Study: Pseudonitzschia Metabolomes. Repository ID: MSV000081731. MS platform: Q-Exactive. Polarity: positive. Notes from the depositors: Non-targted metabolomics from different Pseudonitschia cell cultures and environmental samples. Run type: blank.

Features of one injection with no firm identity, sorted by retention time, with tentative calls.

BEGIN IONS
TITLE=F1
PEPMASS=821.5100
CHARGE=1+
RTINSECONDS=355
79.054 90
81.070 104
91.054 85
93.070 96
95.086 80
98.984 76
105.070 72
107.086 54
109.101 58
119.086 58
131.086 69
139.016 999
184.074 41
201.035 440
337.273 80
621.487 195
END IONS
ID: No annotation.

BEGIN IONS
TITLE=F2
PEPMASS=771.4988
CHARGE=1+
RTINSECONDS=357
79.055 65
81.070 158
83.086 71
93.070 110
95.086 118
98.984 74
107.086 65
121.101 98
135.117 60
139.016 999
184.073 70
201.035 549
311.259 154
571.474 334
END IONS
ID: No annotation.

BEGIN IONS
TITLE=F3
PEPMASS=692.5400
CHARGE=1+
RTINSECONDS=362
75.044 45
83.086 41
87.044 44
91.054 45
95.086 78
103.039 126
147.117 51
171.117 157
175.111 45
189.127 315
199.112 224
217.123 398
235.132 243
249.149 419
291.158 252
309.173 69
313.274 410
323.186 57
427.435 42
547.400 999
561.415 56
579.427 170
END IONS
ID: No annotation.
